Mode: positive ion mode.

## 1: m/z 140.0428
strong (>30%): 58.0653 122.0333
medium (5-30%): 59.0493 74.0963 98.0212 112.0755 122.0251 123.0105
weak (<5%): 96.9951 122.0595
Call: Precursor loses H2O to 122.0333. tR 98 s.

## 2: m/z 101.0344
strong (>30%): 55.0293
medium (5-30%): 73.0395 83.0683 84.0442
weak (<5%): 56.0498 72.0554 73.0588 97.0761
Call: Likely formula C3H4N2O2 ([M+H]+, ion C3H5N2O2+). tR 98 s.
Assigned peaks: 55.0293 = C2H3N2+; 73.0395 = C2H5N2O+

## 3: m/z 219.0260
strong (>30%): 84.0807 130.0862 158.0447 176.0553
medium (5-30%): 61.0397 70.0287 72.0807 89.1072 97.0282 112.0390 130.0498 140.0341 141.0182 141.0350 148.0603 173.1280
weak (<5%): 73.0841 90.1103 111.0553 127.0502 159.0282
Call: Small ions: 141.0182 C6H5O4+, 140.0341 C6H6NO3+, 130.0498 C5H8NO3+, 112.0390 C5H6NO2+, 97.0282 C5H5O2+, 70.0287 C3H4NO+. tR 96 s.

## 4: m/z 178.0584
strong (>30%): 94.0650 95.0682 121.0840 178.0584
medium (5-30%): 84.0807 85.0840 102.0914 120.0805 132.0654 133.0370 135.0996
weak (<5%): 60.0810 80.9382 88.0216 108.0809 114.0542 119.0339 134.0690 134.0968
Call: Ion formula C6H9N3NaO2+; adduct and structure open. This scan alone may not settle the call. tR 92 s.

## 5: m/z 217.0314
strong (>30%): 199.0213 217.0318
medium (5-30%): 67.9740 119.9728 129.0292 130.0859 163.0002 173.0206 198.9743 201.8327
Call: [M+Na]+ of C6H10O7; a weak lead is Glucuronic acid, O=C(O)C1OC(O)C(O)C(O)C1O or something close to it. tR 93 s.

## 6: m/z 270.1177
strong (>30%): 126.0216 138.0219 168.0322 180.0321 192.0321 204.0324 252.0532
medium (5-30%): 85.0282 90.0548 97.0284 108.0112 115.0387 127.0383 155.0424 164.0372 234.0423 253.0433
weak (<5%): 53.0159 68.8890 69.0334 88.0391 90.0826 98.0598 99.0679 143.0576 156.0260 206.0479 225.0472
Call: Small ions: 97.0284 C5H5O2+, 90.0548 C3H8NO2+. tR 95 s.

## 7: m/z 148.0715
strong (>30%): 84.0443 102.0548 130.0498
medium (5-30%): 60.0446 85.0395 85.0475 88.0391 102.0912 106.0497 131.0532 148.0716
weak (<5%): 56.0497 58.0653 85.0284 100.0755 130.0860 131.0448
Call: Likely formula C4H9N3O3 ([M+H]+, ion C4H10N3O3+). tR 98 s.

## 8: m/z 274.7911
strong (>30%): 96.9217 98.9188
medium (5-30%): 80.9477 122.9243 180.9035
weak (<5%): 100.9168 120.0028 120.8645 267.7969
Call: Likely inorganic or metal-containing ion. tR 90 s.

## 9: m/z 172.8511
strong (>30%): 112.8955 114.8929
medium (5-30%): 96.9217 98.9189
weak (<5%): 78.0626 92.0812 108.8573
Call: Likely inorganic or metal-containing ion. tR 89 s.

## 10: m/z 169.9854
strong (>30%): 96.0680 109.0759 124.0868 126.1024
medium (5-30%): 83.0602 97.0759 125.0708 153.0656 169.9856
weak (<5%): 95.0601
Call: Unassigned. tR 90 s.

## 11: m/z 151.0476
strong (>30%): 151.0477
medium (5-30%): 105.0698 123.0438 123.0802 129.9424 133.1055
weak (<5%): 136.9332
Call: Ion formula C5H8N2NaO2+; adduct and structure open. This ion alone may not settle the call. tR 94 s.

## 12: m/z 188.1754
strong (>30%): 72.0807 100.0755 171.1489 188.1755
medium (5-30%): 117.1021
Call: Likely N8-Acetylspermidine, CC(=O)NCCCCNCCCN or a close isomer (C9H21N3O, [M+H]+). tR 93 s.
Structure candidates for C9H21N3O [M+H]+, most likely first: N1-Acetylspermidine, CC(=O)NCCCNCCCCN (0.30); N8-Acetylspermidine, CC(=O)NCCCCNCCCN (0.06); other (0.64)
Assigned peaks: 72.0807 = C4H10N+; 100.0755 = C5H10NO+; 117.1021 = C5H13N2O+; 171.1489 = C9H19N2O+; 188.1755 = precursor

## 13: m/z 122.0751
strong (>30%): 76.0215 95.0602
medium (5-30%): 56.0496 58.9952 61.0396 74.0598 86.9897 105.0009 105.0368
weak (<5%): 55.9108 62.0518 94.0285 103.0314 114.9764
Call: No confident match or formula. tR 97 s.

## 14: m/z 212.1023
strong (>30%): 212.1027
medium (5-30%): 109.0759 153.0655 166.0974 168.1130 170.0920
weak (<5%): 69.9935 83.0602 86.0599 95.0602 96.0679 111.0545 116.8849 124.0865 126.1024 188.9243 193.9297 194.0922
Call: [M+H]+ of C9H13N3O3; best candidate, uncertain: N-Acetyl-3-methylhistidine, CC(=O)NC(Cc1cncn1C)C(=O)O. tR 94 s.
Structure candidates for C9H13N3O3 [M+H]+, most likely first: N-Acetyl-3-methylhistidine, CC(=O)NC(Cc1cncn1C)C(=O)O (0.70); N-Acetyl-1-methyl-histidine, CC(=O)NC(Cc1cn(C)cn1)C(=O)O (0.07); other (0.23)
Assigned peaks: 83.0602 = C4H7N2+; 95.0602 = C5H7N2+; 109.0759 = C6H9N2+; 124.0865 = C6H10N3+; 126.1024 = C6H12N3+; 153.0655 = C7H9N2O2+; 166.0974 = C8H12N3O+; 168.1130 = C8H14N3O+; 170.0920 = C7H12N3O2+; 194.0922 = C9H12N3O2+; 212.1027 = precursor

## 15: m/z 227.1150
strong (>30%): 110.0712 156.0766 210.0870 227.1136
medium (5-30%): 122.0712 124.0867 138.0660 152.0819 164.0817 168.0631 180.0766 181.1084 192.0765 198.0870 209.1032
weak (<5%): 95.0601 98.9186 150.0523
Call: Ion formula probably C9H20KN2O2+. This ion alone may not settle the call. tR 91 s.

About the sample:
Sample origin: Homo sapiens
Method: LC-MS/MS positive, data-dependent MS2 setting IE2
Treatment: smokers
Material: urine
Study: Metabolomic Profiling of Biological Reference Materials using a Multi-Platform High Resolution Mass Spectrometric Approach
Keywords: Metabolomics, Biofluid
